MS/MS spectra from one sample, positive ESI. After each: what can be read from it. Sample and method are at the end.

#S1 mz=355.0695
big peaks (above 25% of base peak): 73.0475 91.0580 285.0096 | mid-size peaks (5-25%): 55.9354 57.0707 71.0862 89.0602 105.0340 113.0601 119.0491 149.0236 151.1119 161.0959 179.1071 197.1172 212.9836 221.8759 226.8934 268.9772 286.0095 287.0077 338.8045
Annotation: Likely siloxane background ion. tR 9.0 min.

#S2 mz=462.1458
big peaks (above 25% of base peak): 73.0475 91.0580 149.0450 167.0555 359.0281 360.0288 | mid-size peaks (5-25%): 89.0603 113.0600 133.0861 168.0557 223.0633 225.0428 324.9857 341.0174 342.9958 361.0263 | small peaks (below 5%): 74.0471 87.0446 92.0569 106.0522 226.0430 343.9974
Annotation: Likely siloxane background ion. tR 9.0 min.

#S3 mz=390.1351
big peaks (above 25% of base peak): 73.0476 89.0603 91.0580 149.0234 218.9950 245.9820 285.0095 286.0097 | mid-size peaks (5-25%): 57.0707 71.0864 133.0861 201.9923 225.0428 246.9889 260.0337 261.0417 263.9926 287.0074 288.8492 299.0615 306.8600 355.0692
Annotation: By mass alone: 133.0861 C6H13O3+, 89.0603 C4H9O2+, 71.0864 C5H11+. tR 9.0 min.

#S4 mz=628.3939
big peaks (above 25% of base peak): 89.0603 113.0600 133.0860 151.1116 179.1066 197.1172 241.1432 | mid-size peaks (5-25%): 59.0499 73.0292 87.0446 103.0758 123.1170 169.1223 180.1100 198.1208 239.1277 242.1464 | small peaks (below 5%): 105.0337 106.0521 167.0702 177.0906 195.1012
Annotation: By mass alone: 123.1170 C9H15+, 113.0600 C6H9O2+, 103.0758 C5H11O2+, 89.0603 C4H9O2+, 87.0446 C4H7O2+, 73.0292 C3H5O2+, 59.0499 C3H7O+. tR 9.0 min.

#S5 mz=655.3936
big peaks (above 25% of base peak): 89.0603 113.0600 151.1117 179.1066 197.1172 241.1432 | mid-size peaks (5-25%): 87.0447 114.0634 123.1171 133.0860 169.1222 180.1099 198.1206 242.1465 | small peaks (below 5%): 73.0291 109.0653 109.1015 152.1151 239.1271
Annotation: By mass alone: 123.1171 C9H15+, 113.0600 C6H9O2+, 89.0603 C4H9O2+, 87.0447 C4H7O2+. tR 9.0 min.

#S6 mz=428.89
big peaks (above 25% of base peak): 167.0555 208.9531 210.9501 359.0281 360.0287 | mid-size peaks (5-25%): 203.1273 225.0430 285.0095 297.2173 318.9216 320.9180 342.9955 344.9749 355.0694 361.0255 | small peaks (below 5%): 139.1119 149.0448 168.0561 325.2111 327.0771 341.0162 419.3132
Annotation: Likely metal adduct ion. tR 9.1 min.

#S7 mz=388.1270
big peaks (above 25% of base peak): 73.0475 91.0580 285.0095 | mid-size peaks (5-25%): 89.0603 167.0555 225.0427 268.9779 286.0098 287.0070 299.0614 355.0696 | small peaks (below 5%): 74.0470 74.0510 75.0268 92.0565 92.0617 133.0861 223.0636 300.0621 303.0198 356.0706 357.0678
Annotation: Likely siloxane background ion. tR 9.1 min.

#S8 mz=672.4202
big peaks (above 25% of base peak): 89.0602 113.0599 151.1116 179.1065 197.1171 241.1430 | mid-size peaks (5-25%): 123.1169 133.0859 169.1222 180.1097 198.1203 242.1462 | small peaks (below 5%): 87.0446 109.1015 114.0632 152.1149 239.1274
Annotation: By mass alone: 123.1169 C9H15+, 113.0599 C6H9O2+, 89.0602 C4H9O2+. tR 9.1 min.

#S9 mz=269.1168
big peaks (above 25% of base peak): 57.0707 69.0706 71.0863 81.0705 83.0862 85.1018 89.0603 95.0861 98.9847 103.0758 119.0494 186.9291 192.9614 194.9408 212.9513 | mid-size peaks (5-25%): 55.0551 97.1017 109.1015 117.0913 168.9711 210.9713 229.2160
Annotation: By mass alone: 117.0913 C6H13O2+, 109.1015 C8H13+, 103.0758 C5H11O2+, 97.1017 C7H13+, 95.0861 C7H11+, 89.0603 C4H9O2+, 85.1018 C6H13+, 83.0862 C6H11+, 81.0705 C6H9+, 71.0863 C5H11+, 69.0706 C5H9+. tR 9.1 min.

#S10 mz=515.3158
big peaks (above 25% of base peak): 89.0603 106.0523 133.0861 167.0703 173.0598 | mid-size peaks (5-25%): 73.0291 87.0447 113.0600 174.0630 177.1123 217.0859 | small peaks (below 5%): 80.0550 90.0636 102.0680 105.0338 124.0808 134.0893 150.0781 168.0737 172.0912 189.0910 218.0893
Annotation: By mass alone: 113.0600 C6H9O2+, 89.0603 C4H9O2+, 87.0447 C4H7O2+, 73.0291 C3H5O2+. tR 9.1 min.

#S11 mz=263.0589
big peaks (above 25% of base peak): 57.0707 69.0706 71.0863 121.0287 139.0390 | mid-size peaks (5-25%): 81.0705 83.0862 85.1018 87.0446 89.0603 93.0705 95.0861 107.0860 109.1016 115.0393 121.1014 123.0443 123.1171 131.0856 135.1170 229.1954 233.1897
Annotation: By mass alone: 131.0856 C10H11+, 123.1171 C9H15+, 123.0443 C7H7O2+, 121.1014 C9H13+, 115.0393 C5H7O3+, 109.1016 C8H13+, 107.0860 C8H11+, 95.0861 C7H11+, 93.0705 C7H9+, 89.0603 C4H9O2+, 87.0446 C4H7O2+, 85.1018 C6H13+, 83.0862 C6H11+, 81.0705 C6H9+, 71.0863 C5H11+, 69.0706 C5H9+, 57.0707 C4H9+. tR 9.1 min.

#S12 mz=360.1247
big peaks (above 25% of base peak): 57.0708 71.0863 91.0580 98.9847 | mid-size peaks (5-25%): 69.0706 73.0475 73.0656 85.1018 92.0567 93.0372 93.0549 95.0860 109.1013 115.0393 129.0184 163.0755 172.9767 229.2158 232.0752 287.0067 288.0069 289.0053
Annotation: By mass alone: 115.0393 C5H7O3+, 109.1013 C8H13+, 95.0860 C7H11+, 93.0549 C3H9O3+, 85.1018 C6H13+, 73.0656 C4H9O+, 71.0863 C5H11+, 69.0706 C5H9+. tR 9.1 min.

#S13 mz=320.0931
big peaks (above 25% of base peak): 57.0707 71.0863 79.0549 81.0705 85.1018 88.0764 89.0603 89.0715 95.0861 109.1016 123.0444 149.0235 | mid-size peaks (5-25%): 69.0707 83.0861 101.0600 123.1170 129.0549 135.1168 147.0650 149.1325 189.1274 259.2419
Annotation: By mass alone: 135.1168 C10H15+, 129.0549 C6H9O3+, 123.0444 C7H7O2+, 109.1016 C8H13+, 101.0600 C5H9O2+, 95.0861 C7H11+, 89.0715 C3H9N2O+, 89.0603 C4H9O2+, 88.0764 C4H10NO+, 85.1018 C6H13+, 83.0861 C6H11+, 81.0705 C6H9+, 79.0549 C6H7+, 71.0863 C5H11+, 69.0707 C5H9+, 57.0707 C4H9+. tR 9.1 min.

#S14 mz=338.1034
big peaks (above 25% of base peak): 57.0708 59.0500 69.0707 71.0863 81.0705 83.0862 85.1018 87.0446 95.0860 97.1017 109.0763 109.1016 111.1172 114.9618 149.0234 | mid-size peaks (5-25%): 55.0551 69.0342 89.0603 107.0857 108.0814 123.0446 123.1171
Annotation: By mass alone: 123.1171 C9H15+, 123.0446 C7H7O2+, 111.1172 C8H15+, 109.1016 C8H13+, 109.0763 C6H9N2+, 108.0814 C7H10N+, 107.0857 C8H11+, 97.1017 C7H13+, 95.0860 C7H11+, 89.0603 C4H9O2+, 87.0446 C4H7O2+, 85.1018 C6H13+, 83.0862 C6H11+, 81.0705 C6H9+, 71.0863 C5H11+, 69.0707 C5H9+, 69.0342 C4H5O+, 59.0500 C3H7O+. tR 9.1 min.

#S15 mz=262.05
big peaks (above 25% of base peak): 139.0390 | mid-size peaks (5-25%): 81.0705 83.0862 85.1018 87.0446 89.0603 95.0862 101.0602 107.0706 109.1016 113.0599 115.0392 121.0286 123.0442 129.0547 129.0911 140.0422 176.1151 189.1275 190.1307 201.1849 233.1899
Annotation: By mass alone: 129.0547 C6H9O3+, 123.0442 C7H7O2+, 115.0392 C5H7O3+, 113.0599 C6H9O2+, 107.0706 C4H11O3+, 101.0602 C5H9O2+, 95.0862 C7H11+, 89.0603 C4H9O2+, 87.0446 C4H7O2+, 83.0862 C6H11+, 81.0705 C6H9+. tR 9.1 min.

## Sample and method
Species: Theonella swinhoei
Instrument: Q Exactive
Preparation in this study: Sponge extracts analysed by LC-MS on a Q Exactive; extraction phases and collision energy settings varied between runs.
Project: Theonella swinhoei (white chemotype)
